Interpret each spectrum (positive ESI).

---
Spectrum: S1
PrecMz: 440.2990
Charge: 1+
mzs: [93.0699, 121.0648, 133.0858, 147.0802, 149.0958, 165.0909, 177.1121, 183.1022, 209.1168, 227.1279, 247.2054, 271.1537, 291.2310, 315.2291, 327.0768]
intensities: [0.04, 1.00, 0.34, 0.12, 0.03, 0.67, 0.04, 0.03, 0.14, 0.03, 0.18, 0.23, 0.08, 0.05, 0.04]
Candidate ion formulas, none certain: C24H42NO6+, score 0.78. If C24H42NO6+: main product ions: 291.2310 C19H31O2+, 271.1537 C14H23O5+, 247.2054 C17H27O+, 209.1168 C12H17O3+, 165.0909 C10H13O2+, 147.0802 C10H11O+, 121.0648 C8H9O+. Observed at 15.7 min.

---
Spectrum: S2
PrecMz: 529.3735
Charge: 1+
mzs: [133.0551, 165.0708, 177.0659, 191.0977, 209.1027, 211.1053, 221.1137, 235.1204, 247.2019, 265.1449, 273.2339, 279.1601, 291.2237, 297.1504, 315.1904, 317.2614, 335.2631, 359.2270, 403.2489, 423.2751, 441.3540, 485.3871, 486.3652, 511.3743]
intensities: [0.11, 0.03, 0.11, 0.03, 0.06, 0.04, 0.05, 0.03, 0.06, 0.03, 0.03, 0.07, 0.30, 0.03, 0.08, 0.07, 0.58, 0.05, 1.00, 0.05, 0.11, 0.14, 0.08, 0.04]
The ion is C29H53O8+. This scan alone may not settle the call. Some main peaks are unassigned, so the spectrum may be mixed. Observed at 15.6 min.

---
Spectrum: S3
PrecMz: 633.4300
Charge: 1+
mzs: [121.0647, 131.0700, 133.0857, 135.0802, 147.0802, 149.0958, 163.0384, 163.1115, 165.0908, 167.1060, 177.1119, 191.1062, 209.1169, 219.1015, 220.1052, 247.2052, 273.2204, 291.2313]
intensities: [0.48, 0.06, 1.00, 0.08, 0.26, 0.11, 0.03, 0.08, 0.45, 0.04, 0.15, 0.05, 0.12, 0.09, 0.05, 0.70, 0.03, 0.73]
Ion formula probably C32H61N2O10+. Observed at 15.4 min.
Annotated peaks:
- 291.2313 C19H31O2+
- 247.2052 C17H27O+
- 219.1015 C13H15O3+
- 209.1169 C12H17O3+
- 191.1062 C12H15O2+
- 177.1119 C8H17O4+
- 165.0908 C10H13O2+
- 163.1115 C11H15O+
- 149.0958 C10H13O+
- 147.0802 C10H11O+
- 135.0802 C9H11O+
- 133.0857 C6H13O3+
- 131.0700 C6H11O3+
- 121.0647 C8H9O+
Chance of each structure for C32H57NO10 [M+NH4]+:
- CCCCCCCCCc1ccc(OCCOCCOCCOCCOCCOCCOCCOCCOC(N)=O)cc1 (in silico) (18%)
- none of these (82%)

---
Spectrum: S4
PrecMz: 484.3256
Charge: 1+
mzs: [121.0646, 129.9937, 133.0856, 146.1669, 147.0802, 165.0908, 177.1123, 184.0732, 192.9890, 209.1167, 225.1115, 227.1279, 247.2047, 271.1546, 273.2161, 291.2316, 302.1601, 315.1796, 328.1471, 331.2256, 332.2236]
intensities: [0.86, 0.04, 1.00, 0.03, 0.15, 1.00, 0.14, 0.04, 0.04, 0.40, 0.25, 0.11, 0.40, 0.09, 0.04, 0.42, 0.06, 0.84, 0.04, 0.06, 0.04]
Candidate ion formulas, none certain: C26H46NO7+, score 0.75. If C26H46NO7+: main product ions: 315.1796 C16H27O6+, 302.1601 C14H24NO6+, 291.2316 C19H31O2+, 271.1546 C14H23O5+, 247.2047 C17H27O+, 227.1279 C12H19O4+, 225.1115 C12H17O4+, 209.1167 C12H17O3+, 165.0908 C10H13O2+, 147.0802 C10H11O+, 121.0646 C8H9O+. Observed at 15.4 min.

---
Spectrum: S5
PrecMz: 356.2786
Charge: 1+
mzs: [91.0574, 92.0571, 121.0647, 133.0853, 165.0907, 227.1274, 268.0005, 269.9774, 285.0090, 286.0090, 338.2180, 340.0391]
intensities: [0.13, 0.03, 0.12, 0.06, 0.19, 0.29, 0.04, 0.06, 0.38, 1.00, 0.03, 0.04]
The ion is C20H38NO4+. This scan alone may not settle the call. Observed at 15.4 min.

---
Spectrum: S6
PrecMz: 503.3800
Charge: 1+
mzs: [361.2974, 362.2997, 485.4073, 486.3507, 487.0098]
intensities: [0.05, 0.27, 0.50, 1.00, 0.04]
Ion formula probably C30H51N2O4+. This scan alone may not settle the call. Observed at 15.5 min.

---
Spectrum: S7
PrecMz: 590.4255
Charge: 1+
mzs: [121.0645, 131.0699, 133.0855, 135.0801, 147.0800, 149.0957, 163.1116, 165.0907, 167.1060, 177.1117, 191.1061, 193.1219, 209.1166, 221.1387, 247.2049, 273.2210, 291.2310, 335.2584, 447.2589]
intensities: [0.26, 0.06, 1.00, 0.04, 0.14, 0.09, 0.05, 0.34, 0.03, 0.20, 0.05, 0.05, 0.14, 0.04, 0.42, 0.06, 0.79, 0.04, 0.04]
Tentatively CCCCCCCCCc1ccc(OCCOCCOCCOCCOCCOCCOCCOCCO)cc1 or a related isomer (C31H56O9, [M+NH4]+). Observed at 15.5 min.
Annotated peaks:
- 291.2310 C19H31O2+
- 273.2210 C19H29O+
- 247.2049 C17H27O+
- 209.1166 C12H17O3+
- 193.1219 C12H17O2+
- 191.1061 C12H15O2+
- 165.0907 C10H13O2+
- 163.1116 C11H15O+
- 149.0957 C10H13O+
- 147.0800 C10H11O+
- 135.0801 C9H11O+
- 131.0699 C6H11O3+
- 121.0645 C8H9O+
Chance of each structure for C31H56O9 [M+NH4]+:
- CCCCCCCCCc1ccc(OCCOCCOCCOCCOCCOCCOCCOCCO)cc1 (26%)
- CCCCCCC(C)(C)c1ccc(OCCOCCOCCOCCOCCOCCOCCOCCO)cc1 (6%)
- CCC(C)CCC(CC)c1ccc(OCCOCCOCCOCCOCCOCCOCCOCCO)cc1 (4%)
- CCCCC(CCCC)c1ccc(OCCOCCOCCOCCOCCOCCOCCOCCO)cc1 (4%)
- CCCCCC(C)(CC)c1ccc(OCCOCCOCCOCCOCCOCCOCCOCCO)cc1 (3%)
- none of these (57%)

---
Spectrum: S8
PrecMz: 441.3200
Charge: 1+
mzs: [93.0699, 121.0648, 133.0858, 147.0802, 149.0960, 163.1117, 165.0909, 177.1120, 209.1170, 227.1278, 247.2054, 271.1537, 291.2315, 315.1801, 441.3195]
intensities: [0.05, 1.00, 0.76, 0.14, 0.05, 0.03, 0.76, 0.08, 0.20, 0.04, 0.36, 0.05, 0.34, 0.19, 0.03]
Tentatively CCCCCCCCCc1ccc(OCCOCCOCCOCCOCCO)cc1 or a related isomer (C25H44O6, [M+H]+). Observed at 15.4 min.
Annotated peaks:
- 441.3195 C25H45O6+ precursor
- 315.1801 C16H27O6+ (C9H18 lost)
- 291.2315 C19H31O2+ (C6H14O4 lost)
- 271.1537 C14H23O5+ (C11H22O lost)
- 247.2054 C17H27O+ (C8H18O5 lost)
- 209.1170 C12H17O3+
- 165.0909 C10H13O2+
- 149.0960 C10H13O+
- 147.0802 C10H11O+
- 121.0648 C8H9O+
- 93.0699 C7H9+
Chance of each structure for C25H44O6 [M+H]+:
- CCCCCCCCCc1ccc(OCCOCCOCCOCCOCCO)cc1 (12%)
- CCCCCCC(C)(C)c1ccc(OCCOCCOCCOCCOCCO)cc1 (9%)
- CCC(C)CCC(CC)c1ccc(OCCOCCOCCOCCOCCO)cc1 (4%)
- none of these (75%)

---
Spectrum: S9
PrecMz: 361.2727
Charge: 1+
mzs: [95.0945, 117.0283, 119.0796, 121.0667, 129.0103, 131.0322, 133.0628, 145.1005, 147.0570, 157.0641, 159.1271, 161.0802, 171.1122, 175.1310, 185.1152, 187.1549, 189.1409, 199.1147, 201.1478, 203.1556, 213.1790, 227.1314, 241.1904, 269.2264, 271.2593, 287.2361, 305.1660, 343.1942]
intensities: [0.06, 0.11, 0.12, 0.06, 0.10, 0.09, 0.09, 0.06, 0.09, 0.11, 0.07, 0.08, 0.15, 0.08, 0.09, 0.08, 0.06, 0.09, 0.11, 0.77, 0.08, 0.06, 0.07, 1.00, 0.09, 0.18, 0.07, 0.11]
C23H37O3+; most likely C23H36O3 as [M+H]+. No structure assigned. Observed at 15.8 min.
Annotated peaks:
- 287.2361 C20H31O+ (C3H6O2 lost)
- 269.2264 C20H29+ (C3H8O3 lost)
- 201.1478 C11H21O3+ (C12H16 lost)
- 157.0641 C11H9O+
- 145.1005 C11H13+
Chance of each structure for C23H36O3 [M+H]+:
- Drostanolone propionate, CCC(=O)OC1CCC2C3CCC4CC(=O)C(C)CC4(C)C3CCC12C (46%)
- CCC(=O)OC1CCC2(C)C(CCC3C4C(C)CC(=O)C4(C)CCC32)C1 (8%)
- none of these (46%)

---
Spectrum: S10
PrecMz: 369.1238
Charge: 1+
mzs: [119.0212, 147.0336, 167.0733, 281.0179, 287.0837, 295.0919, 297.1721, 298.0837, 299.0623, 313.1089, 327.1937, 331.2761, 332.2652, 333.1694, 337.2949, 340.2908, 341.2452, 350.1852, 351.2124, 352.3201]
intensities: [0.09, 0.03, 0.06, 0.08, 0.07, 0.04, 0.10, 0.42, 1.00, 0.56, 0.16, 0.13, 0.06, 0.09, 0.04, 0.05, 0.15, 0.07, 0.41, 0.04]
The ion is C21H22O4P+. This scan alone may not settle the call. Observed at 15.7 min.

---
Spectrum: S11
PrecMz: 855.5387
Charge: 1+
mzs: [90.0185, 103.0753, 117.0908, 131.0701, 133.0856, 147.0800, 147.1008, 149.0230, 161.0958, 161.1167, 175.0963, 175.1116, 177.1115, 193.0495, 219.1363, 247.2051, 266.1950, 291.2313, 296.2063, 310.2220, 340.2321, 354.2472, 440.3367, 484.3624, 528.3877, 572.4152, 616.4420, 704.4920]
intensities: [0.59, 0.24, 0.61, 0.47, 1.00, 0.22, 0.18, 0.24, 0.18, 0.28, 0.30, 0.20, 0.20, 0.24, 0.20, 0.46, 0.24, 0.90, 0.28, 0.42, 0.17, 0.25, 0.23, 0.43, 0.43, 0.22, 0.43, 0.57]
By mass alone: 131.0701 C6H11O3+, 117.0908 C6H13O2+, 103.0753 C5H11O2+. Observed at 15.7 min.

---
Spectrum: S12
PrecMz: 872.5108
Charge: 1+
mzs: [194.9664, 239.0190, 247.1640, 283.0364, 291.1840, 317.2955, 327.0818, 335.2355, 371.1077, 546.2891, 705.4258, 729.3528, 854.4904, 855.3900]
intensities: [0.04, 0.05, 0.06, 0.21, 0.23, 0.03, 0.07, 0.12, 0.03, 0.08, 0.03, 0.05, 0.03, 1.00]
Ion formula probably C48H74NO13+. This scan alone may not settle the call. Some main peaks are unassigned, so the spectrum may be mixed. Observed at 15.7 min.

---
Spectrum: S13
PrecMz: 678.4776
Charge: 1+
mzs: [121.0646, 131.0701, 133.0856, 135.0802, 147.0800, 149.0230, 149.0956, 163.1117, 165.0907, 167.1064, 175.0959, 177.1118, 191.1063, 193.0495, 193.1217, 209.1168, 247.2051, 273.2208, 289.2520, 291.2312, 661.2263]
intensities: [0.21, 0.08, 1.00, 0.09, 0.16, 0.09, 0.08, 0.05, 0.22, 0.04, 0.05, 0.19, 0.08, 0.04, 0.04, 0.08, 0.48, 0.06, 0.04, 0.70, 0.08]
Tentatively CCCCCCCCCc1ccc(OCCOCCOCCOCCOCCOCCOCCOCCOCCOCCO)cc1 or a related isomer (C35H64O11, [M+NH4]+). Observed at 15.4 min.
Annotated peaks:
- 291.2312 C19H31O2+
- 289.2520 C20H33O+
- 273.2208 C19H29O+
- 247.2051 C17H27O+
- 209.1168 C12H17O3+
- 193.0495 C10H9O4+
- 191.1063 C12H15O2+
- 177.1118 C8H17O4+
- 175.0959 C8H15O4+
- 167.1064 C10H15O2+
- 165.0907 C10H13O2+
- 163.1117 C11H15O+
- 149.0956 C10H13O+
- 149.0230 C8H5O3+
- 147.0800 C10H11O+
- 135.0802 C9H11O+
- 133.0856 C6H13O3+
- 131.0701 C6H11O3+
- 121.0646 C8H9O+
Chance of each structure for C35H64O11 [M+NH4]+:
- CCCCCCCCCc1ccc(OCCOCCOCCOCCOCCOCCOCCOCCOCCOCCO)cc1 (34%)
- CC(C)CC(C)CC(C)c1ccc(OCCOCCOCCOCCOCCOCCOCCOCCOCCOCCO)cc1 (6%)
- CCC(C)CCC(CC)c1ccc(OCCOCCOCCOCCOCCOCCOCCOCCOCCOCCO)cc1 (6%)
- CCCCCCC(C)(C)c1ccc(OCCOCCOCCOCCOCCOCCOCCOCCOCCOCCO)cc1 (4%)
- CC(C)CCCCCCc1ccc(OCCOCCOCCOCCOCCOCCOCCOCCOCCOCCO)cc1 (3%)
- none of these (47%)

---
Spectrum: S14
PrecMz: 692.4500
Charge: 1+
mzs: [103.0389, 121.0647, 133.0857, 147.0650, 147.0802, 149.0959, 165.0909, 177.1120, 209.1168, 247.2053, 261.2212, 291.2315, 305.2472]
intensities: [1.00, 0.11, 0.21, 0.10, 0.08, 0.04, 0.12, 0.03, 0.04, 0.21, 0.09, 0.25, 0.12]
By mass alone: 133.0857 C6H13O3+, 121.0647 C8H9O+, 103.0389 C4H7O3+. Candidate ion formulas, none certain: C42H62NO7+, score 0.43; C35H67NO10P+, score 0.11. Observed at 15.6 min.

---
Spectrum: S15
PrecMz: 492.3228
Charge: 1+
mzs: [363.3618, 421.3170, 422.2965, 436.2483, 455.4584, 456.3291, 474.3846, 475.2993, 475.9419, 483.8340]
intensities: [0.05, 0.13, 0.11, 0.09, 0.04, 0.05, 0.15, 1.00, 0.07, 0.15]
Candidate ion formulas, none certain: C27H46N3O3S+, score 0.52. Observed at 15.5 min.

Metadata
Source: Homo sapiens
MS platform: LTQ Orbitrap Velos
Preparation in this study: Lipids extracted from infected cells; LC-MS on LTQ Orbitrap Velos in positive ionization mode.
Dose: MOI 5
Treatment: icSARS-CoV delta ORF6 mutant infection
Time: 48 h post-infection
Strain: 2B4
Material: cells
Method: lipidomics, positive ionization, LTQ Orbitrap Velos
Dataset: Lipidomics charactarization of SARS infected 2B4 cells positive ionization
